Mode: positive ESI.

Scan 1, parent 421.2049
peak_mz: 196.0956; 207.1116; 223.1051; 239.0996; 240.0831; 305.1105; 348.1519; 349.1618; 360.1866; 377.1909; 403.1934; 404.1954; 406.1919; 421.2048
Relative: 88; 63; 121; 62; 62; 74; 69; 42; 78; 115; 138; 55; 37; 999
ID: Ranked ion formulas (unconfirmed): C18H30N4NaO6+, score 0.12. Retention time: 4.6 min.

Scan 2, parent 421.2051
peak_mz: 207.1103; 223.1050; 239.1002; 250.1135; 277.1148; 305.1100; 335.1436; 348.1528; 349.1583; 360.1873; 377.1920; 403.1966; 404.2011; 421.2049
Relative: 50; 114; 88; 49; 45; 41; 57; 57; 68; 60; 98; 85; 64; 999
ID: Ranked ion formulas (unconfirmed): C18H30N4NaO6+, score 0.15. Neutral losses: H2O to 403.1966. Retention time: 4.7 min.

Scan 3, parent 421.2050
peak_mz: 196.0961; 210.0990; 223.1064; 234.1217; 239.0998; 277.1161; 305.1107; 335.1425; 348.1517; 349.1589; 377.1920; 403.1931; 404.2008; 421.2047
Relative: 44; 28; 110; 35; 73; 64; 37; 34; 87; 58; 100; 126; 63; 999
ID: Ranked ion formulas (unconfirmed): C18H30N4NaO6+, score 0.14. Retention time: 4.7 min.

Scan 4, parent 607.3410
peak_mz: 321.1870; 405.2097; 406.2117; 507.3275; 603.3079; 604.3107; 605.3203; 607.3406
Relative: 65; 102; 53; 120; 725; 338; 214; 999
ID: Ion formula probably C27H48N6NaO8+. A better scan would help confirm this. Retention time: 5.6 min.

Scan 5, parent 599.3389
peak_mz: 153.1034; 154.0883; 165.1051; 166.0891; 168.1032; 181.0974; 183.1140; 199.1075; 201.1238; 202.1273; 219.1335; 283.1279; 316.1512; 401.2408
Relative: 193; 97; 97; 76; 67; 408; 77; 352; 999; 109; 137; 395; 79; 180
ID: Likely formula C27H46N6O9 ([M+H]+, ion C27H47N6O9+). Class: Macrolactams. (p = 0.88). Retention time: 5.7 min.
Structure candidates for C27H46N6O9 [M+H]+, most likely first: O=C1CCC(=O)N(O)CCCCCNC(=O)CCC(=O)N(O)CCCCCNC(=O)CCC(=O)N(O)CCCC=CN1 (in silico): 0.15; other: 0.85
Peaks: 153.1034: C8H13N2O+; 154.0883: C8H12NO2+; 168.1032: C9H14NO2+; 181.0974: C9H13N2O2+; 183.1140: C9H15N2O2+; 199.1075: C9H15N2O3+; 201.1238: C9H17N2O3+; 316.1512: C13H22N3O6+

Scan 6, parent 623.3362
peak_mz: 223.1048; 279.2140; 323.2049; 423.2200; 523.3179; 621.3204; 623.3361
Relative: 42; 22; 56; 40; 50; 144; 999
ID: Likely formula C27H48N6O9 ([M+Na]+, ion C27H48N6NaO9+). Class: Macrolactams. (p = 0.99). Retention time: 5.9 min.
Structure candidates for C27H48N6O9 [M+Na]+, most likely first: deferrioxamine E, O=C1CCC(O)=NCCCCCN(O)C(=O)CCC(O)=NCCCCCN(O)C(=O)CCC(O)=NCCCCCN1O: 0.30; other: 0.70

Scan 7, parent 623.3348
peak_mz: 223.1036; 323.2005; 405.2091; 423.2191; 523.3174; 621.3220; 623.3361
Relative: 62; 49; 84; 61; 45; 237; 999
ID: Likely formula C27H48N6O9 ([M+Na]+, ion C27H48N6NaO9+). Class: Macrolactams. (p = 0.98). Retention time: 6.0 min.
Structure candidates for C27H48N6O9 [M+Na]+, most likely first: deferrioxamine E, O=C1CCC(O)=NCCCCCN(O)C(=O)CCC(O)=NCCCCCN(O)C(=O)CCC(O)=NCCCCCN1O: 0.30; other: 0.70

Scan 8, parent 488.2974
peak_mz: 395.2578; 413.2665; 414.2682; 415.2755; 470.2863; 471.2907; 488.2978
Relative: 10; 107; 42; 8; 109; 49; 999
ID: [M+Na]+ of C26H43NO6; probably glycocholic acid, CC(CCC(=O)NCC(=O)O)C1CCC2C3C(O)CC4CC(O)CCC4(C)C3CC(O)C12C or a near isomer. Class: Steroids and steroid derivatives. (p = 0.81). Retention time: 9.8 min.
Structure candidates for C26H43NO6 [M+Na]+, most likely first: glycocholic acid, CC(CCC(=O)NCC(=O)O)C1CCC2C3C(O)CC4CC(O)CCC4(C)C3CC(O)C12C: 0.39; CC(CCC(=O)NCC(=O)O)C1CCC2C3CC(O)C4CC(O)CCC4(C)C3CC(O)C12C: 0.11; CC(CCC(=O)NCC(=O)O)C1CCC2C3(O)CCC4CC(O)CCC4(C)C3CC(O)C12C: 0.05; other: 0.45
Peaks: 413.2665: C24H38NaO4+ (C2H5NO2 lost); 470.2863: C26H41NNaO5+ (H2O lost); 488.2978: C26H43NNaO6+ (precursor)

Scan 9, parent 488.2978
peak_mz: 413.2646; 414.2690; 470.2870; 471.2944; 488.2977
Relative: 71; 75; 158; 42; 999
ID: [M+Na]+ of C26H43NO6; probably glycocholic acid, CC(CCC(=O)NCC(=O)O)C1CCC2C3C(O)CC4CC(O)CCC4(C)C3CC(O)C12C or a near isomer. Class: Steroids and steroid derivatives. (p = 0.81). Retention time: 10.0 min.
Structure candidates for C26H43NO6 [M+Na]+, most likely first: glycocholic acid, CC(CCC(=O)NCC(=O)O)C1CCC2C3C(O)CC4CC(O)CCC4(C)C3CC(O)C12C: 0.39; CC(CCC(=O)NCC(=O)O)C1CCC2C3CC(O)C4CC(O)CCC4(C)C3CC(O)C12C: 0.11; CC(CCC(=O)NCC(=O)O)C1CCC2C3(O)CCC4CC(O)CCC4(C)C3CC(O)C12C: 0.05; other: 0.45
Peaks: 413.2646: C24H38NaO4+ (C2H5NO2 lost); 414.2690: C25H36NO4+ (CH7NaO2 lost); 470.2870: C26H41NNaO5+ (H2O lost); 488.2977: C26H43NNaO6+ (precursor)

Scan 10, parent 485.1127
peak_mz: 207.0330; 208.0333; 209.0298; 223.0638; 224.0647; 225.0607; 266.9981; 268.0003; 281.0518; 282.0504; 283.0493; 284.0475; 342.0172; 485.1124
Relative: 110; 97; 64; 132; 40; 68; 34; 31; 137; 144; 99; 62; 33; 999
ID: Likely siloxane background ion. (p = 0.95). Retention time: 11.8 min.

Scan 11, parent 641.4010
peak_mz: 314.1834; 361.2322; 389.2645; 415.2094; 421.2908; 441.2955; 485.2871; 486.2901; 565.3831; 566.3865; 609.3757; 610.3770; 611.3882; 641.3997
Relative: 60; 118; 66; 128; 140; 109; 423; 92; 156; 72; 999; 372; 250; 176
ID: Ranked ion formulas (unconfirmed): C33H57N2O10+, score 0.09. Neutral losses: CH4O to 609.3757. Retention time: 12.4 min.

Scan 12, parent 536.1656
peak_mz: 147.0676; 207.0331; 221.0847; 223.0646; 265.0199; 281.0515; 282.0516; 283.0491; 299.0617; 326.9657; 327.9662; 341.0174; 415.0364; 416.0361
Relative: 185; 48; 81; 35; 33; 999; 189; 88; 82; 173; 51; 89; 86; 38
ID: Likely siloxane background ion. (p = 0.95). Retention time: 13.9 min.

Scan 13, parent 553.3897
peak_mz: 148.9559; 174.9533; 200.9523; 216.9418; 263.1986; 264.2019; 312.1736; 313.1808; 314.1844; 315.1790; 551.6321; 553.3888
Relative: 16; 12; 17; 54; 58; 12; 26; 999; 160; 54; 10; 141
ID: Likely formula C30H58O5S ([M+Na]+, ion C30H58NaO5S+). (p = 0.71). Retention time: 14.2 min.
Structure candidates for C30H58O5S [M+Na]+, most likely first: Didodecyl 3,3'-sulphinylbispropionate, CCCCCCCCCCCCOC(=O)CC[S+]([O-])CCC(=O)OCCCCCCCCCCCC: 0.37; other: 0.63

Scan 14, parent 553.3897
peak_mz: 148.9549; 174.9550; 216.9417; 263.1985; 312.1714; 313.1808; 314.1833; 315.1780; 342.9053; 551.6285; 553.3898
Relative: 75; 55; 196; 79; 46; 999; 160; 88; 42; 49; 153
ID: Ion formula probably C30H58NaO5S+. (p = 0.71). Retention time: 14.3 min.
Structure candidates for C30H58O5S [M+Na]+, most likely first: Didodecyl 3,3'-sulphinylbispropionate, CCCCCCCCCCCCOC(=O)CC[S+]([O-])CCC(=O)OCCCCCCCCCCCC: 0.37; other: 0.63

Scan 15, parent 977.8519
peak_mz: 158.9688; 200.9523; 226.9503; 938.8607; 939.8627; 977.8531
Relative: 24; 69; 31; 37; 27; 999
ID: Likely siloxane background ion. A better scan would help confirm this. (p = 0.93). Retention time: 15.0 min.

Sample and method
Species: Streptomyces
Mass spectrometer: Bruker maXis ESI Quadrupole TOF
Extract: methanol, solid phase extraction
Medium: YPM agar
Material: agar culture extract
Accession: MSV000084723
